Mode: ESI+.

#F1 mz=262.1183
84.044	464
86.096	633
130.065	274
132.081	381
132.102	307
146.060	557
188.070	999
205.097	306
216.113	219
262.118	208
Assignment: [M+H]+ of C13H15N3O3; probably Glycyl-tryptophan, NCC(=O)NC(Cc1c[nH]c2ccccc12)C(=O)O or a near isomer. Confidence 0.71. RT 210 s.
Possible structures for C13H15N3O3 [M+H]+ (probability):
  Glycyl-tryptophan, NCC(=O)NC(Cc1c[nH]c2ccccc12)C(=O)O, p=71%
  something else, p=29%
Peak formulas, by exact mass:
  84.044 C4H6NO+
  86.096 C5H12N+
  130.065 C9H8N+
  132.081 C9H10N+
  146.060 C9H8NO+
  188.070 C11H10NO2+
  205.097 C11H13N2O2+
  216.113 C12H14N3O+
  262.118 C13H16N3O3+ (precursor)

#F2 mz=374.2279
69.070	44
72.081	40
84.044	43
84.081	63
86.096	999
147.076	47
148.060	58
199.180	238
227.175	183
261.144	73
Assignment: Tentatively Ile-Ile-Glu, CCC(C)C(N)C(=O)NC(C(=O)NC(CCC(=O)O)C(=O)O)C(C)CC or a related isomer (C17H31N3O6, [M+H]+). Confidence 0.51. RT 212 s.
Possible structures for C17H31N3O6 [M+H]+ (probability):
  Ile-Ile-Glu, CCC(C)C(N)C(=O)NC(C(=O)NC(CCC(=O)O)C(=O)O)C(C)CC, p=17%
  Leu-Leu-Glu, CC(C)CC(N)C(=O)NC(CC(C)C)C(=O)NC(CCC(=O)O)C(=O)O, p=10%
  Ile-Leu-Glu, CCC(C)C(N)C(=O)NC(CC(C)C)C(=O)NC(CCC(=O)O)C(=O)O, p=7%
  Leu-Ile-Glu, CCC(C)C(NC(=O)C(N)CC(C)C)C(=O)NC(CCC(=O)O)C(=O)O, p=5%
  something else, p=61%
Peak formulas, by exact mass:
  69.070 C5H9+
  72.081 C4H10N+
  84.044 C4H6NO+
  84.081 C5H10N+
  86.096 C5H12N+
  147.076 C5H11N2O3+
  148.060 C5H10NO4+
  199.180 C11H23N2O+
  227.175 C12H23N2O2+
  261.144 C11H21N2O5+

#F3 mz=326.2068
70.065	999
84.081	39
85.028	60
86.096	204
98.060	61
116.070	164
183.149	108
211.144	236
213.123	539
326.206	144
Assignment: Tentatively Ile-Pro-Pro, CCC(C)C(N)C(=O)N1CCCC1C(=O)N1CCCC1C(=O)O or a related isomer (C16H27N3O4, [M+H]+). Confidence 0.56. RT 199 s.
Possible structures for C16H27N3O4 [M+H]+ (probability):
  Ile-Pro-Pro, CCC(C)C(N)C(=O)N1CCCC1C(=O)N1CCCC1C(=O)O, p=56%
  Leu-Pro-Pro, CC(C)CC(N)C(=O)N1CCCC1C(=O)N1CCCC1C(=O)O, p=13%
  something else, p=31%
Peak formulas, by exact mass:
  70.065 C4H8N+
  85.028 C4H5O2+
  86.096 C5H12N+
  98.060 C5H8NO+
  116.070 C5H10NO2+
  183.149 C10H19N2O+
  211.144 C11H19N2O2+
  213.123 C10H17N2O3+
  326.206 C16H28N3O4+ (precursor)

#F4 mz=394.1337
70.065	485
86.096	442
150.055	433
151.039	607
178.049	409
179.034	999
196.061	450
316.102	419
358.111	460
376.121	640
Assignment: Tentatively CC(=O)NC1C(O)CC(O)(C(=O)O)OC1C(OC(C)=O)C(O)COC(C)=O or a related isomer (C15H23NO11, [M+H]+). Confidence 0.51. RT 193 s.
Possible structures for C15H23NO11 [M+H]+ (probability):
  CC(=O)NC1C(O)CC(O)(C(=O)O)OC1C(OC(C)=O)C(O)COC(C)=O, p=19%
  CC(=O)NC1C(O)CC(O)(C(=O)O)OC1C(O)C(COC(C)=O)OC(C)=O, p=14%
  CC(=O)NC(C(O)CC(=O)C(=O)O)C(O)C(OC(C)=O)C(O)COC(C)=O, p=6%
  CC(=O)NC(C(O)CC(=O)C(=O)O)C(O)C(O)C(COC(C)=O)OC(C)=O, p=4%
  something else, p=57%
Peak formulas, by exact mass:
  70.065 C4H8N+
  86.096 C5H12N+
  150.055 C8H8NO2+
  151.039 C8H7O3+
  178.049 C9H8NO3+
  179.034 C9H7O4+
  196.061 C9H10NO4+
  316.102 C13H18NO8+

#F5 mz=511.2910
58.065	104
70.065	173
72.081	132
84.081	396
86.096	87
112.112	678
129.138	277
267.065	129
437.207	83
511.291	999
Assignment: Best ion formula, uncertain: C28H39N4O5+. Another ion of the same compound would help confirm this. Confidence 0.69. RT 205 s.
Peak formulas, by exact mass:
  58.065 C3H8N+
  70.065 C4H8N+
  72.081 C4H10N+
  84.081 C5H10N+
  86.096 C5H12N+
  112.112 C7H14N+
  129.138 C7H17N2+
  437.207 C25H29N2O5+
  511.291 C28H39N4O5+ (precursor)

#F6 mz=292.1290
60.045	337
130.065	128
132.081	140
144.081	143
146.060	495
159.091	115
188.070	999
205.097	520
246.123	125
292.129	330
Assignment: [M+H]+ of C14H17N3O4; probably NC(CO)C(=O)NC(Cc1c[nH]c2ccccc12)C(=O)O or a near isomer. Likely class: Carboxylic acids and derivatives. Confidence 0.74. RT 208 s.
Possible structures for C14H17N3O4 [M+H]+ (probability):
  NC(CO)C(=O)NC(Cc1c[nH]c2ccccc12)C(=O)O, p=74%
  something else, p=26%
Peak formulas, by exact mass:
  60.045 C2H6NO+
  130.065 C9H8N+
  132.081 C9H10N+
  144.081 C10H10N+
  146.060 C9H8NO+
  159.091 C10H11N2+
  188.070 C11H10NO2+
  205.097 C11H13N2O2+
  246.123 C13H16N3O2+
  292.129 C14H18N3O4+ (precursor)

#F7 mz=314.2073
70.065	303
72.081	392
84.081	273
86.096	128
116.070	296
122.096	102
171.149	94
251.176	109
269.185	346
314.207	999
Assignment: Best ion formula, uncertain: C15H28N3O4+. This scan alone may not settle the call. Confidence 0.85. RT 205 s.
Peak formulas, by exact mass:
  70.065 C4H8N+
  72.081 C4H10N+
  84.081 C5H10N+
  86.096 C5H12N+
  116.070 C5H10NO2+
  122.096 C8H12N+
  171.149 C9H19N2O+
  251.176 C14H23N2O2+
  269.185 C14H25N2O3+
  314.207 C15H28N3O4+ (precursor)

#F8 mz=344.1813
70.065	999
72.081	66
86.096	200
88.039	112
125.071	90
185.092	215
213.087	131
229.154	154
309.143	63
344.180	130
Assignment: Tentatively Asp-Pro-Ile, CCC(C)C(NC(=O)C1CCCN1C(=O)C(N)CC(=O)O)C(=O)O or a related isomer (C15H25N3O6, [M+H]+). Likely class: Carboxylic acids and derivatives. Confidence 0.52. RT 208 s.
Possible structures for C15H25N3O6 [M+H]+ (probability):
  Asp-Pro-Ile, CCC(C)C(NC(=O)C1CCCN1C(=O)C(N)CC(=O)O)C(=O)O, p=24%
  Asp-Pro-Leu, CC(C)CC(NC(=O)C1CCCN1C(=O)C(N)CC(=O)O)C(=O)O, p=16%
  something else, p=60%
Peak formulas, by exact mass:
  70.065 C4H8N+
  72.081 C4H10N+
  86.096 C5H12N+
  88.039 C3H6NO2+
  125.071 C6H9N2O+
  185.092 C8H13N2O3+
  213.087 C9H13N2O4+
  229.154 C11H21N2O3+
  309.143 C15H21N2O5+
  344.180 C15H26N3O6+ (precursor)

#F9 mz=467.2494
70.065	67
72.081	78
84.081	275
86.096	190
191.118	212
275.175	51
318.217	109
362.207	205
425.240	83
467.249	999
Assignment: Best ion formula, uncertain: C22H35N4O7+. Confidence 0.66. RT 210 s.
Possible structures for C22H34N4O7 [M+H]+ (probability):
  CC(=O)NC(CCCCN=c1ccn(CCCCC(NC(C)=O)C(=O)O)c(C)c1O)C(=O)O, p=11%
  something else, p=89%
Peak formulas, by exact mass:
  70.065 C4H8N+
  72.081 C4H10N+
  84.081 C5H10N+
  86.096 C5H12N+
  191.118 C11H15N2O+
  275.175 C16H23N2O2+
  318.217 C18H28N3O2+
  362.207 C19H28N3O4+
  467.249 C22H35N4O7+ (precursor)

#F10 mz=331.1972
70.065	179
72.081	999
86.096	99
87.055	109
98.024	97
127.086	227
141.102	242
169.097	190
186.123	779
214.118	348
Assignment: Tentatively Asn-Val-Val, CC(C)C(NC(=O)C(NC(=O)C(N)CC(N)=O)C(C)C)C(=O)O or a related isomer (C14H26N4O5, [M+H]+). Confidence 0.51. RT 196 s.
Possible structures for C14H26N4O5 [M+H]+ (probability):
  Asn-Val-Val, CC(C)C(NC(=O)C(NC(=O)C(N)CC(N)=O)C(C)C)C(=O)O, p=35%
  Gln-Ala-Leu, CC(C)CC(NC(=O)C(C)NC(=O)C(N)CCC(N)=O)C(=O)O, p=4%
  something else, p=61%
Peak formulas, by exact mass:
  70.065 C4H8N+
  72.081 C4H10N+
  86.096 C5H12N+
  87.055 C3H7N2O+
  98.024 C4H4NO2+
  127.086 C6H11N2O+
  141.102 C7H13N2O+
  169.097 C8H13N2O2+
  186.123 C8H16N3O2+
  214.118 C9H16N3O3+

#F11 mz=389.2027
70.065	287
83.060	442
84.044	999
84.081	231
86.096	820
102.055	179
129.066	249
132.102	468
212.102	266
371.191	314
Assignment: Tentatively Gln-Glu-Leu, CC(C)CC(NC(=O)C(CCC(=O)O)NC(=O)C(N)CCC(N)=O)C(=O)O or a related isomer (C16H28N4O7, [M+H]+). Confidence 0.50. RT 198 s.
Possible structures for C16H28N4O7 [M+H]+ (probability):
  Gln-Glu-Leu, CC(C)CC(NC(=O)C(CCC(=O)O)NC(=O)C(N)CCC(N)=O)C(=O)O, p=34%
  Gln-Glu-Ile, CCC(C)C(NC(=O)C(CCC(=O)O)NC(=O)C(N)CCC(N)=O)C(=O)O, p=9%
  Glu-Gln-Leu, CC(C)CC(NC(=O)C(CCC(N)=O)NC(=O)C(N)CCC(=O)O)C(=O)O, p=8%
  something else, p=49%
Peak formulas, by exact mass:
  70.065 C4H8N+
  83.060 C4H7N2+
  84.044 C4H6NO+
  84.081 C5H10N+
  86.096 C5H12N+
  102.055 C4H8NO2+
  129.066 C5H9N2O2+
  132.102 C6H14NO2+
  212.102 C9H14N3O3+
  371.191 C16H27N4O6+

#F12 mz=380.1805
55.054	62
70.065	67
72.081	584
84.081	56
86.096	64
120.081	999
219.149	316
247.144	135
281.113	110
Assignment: Tentatively Val-Phe-Asp, CC(C)C(N)C(=O)NC(Cc1ccccc1)C(=O)NC(CC(=O)O)C(=O)O or a related isomer (C18H25N3O6, [M+H]+). Confidence 0.64. RT 207 s.
Possible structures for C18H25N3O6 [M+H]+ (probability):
  Val-Phe-Asp, CC(C)C(N)C(=O)NC(Cc1ccccc1)C(=O)NC(CC(=O)O)C(=O)O, p=64%
  something else, p=36%
Peak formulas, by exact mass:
  55.054 C4H7+
  70.065 C4H8N+
  72.081 C4H10N+
  84.081 C5H10N+
  86.096 C5H12N+
  120.081 C8H10N+
  219.149 C13H19N2O+
  247.144 C14H19N2O2+
  281.113 C13H17N2O5+

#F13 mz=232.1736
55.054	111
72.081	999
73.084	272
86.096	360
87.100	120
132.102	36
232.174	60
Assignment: Likely formula C11H22N2O3 ([M+H]+, ion C11H23N2O3+). The selected precursor is its M+1 isotope peak. Confidence 0.93. RT 207 s.

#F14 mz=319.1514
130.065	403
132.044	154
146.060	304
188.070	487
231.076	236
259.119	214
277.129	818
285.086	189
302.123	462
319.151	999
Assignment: Best ion formula, uncertain: C14H19N6O3+. This scan alone may not settle the call. Confidence 0.71. RT 209 s.
Peak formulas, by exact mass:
  130.065 C9H8N+
  132.044 C8H6NO+
  146.060 C9H8NO+
  188.070 C11H10NO2+
  231.076 C12H11N2O3+
  259.119 C13H15N4O2+
  277.129 C13H17N4O3+
  319.151 C14H19N6O3+ (precursor)

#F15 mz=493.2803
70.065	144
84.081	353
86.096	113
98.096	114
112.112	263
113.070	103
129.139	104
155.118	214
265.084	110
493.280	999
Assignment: Tentatively O=C1CC2NCCCNCCCCN(CCCN1)C(=O)C1c3c(cccc32)OC1c1ccc(O)cc1 or a related isomer (C28H36N4O4, [M+H]+). Confidence 0.51. RT 203 s.
Possible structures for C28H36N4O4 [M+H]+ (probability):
  O=C1C2c3cc(ccc3OC2c2ccc(O)cc2)C2CC(O)=NCCCN1CCCCNCCCN2, p=30%
  O=C1CC2NCCCNCCCCN(CCCN1)C(=O)C1c3c(cccc32)OC1c1ccc(O)cc1, p=18%
  O=C1CC2NCCCNCCCCN(CCCN1)C(=O)C=Cc1ccc(O)c(c1)Oc1ccc2cc1, p=8%
  something else, p=44%
Peak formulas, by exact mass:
  70.065 C4H8N+
  84.081 C5H10N+
  86.096 C5H12N+
  98.096 C6H12N+
  112.112 C7H14N+
  113.070 C5H9N2O+
  129.139 C7H17N2+
  155.118 C8H15N2O+
  265.084 C15H11N3O2+•
  493.280 C28H37N4O4+ (precursor)

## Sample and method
Sample origin: Mus musculus
Acquired on: Q Exactive
This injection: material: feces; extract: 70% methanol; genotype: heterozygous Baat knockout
Data set: BAAT knockout mouse metabolome
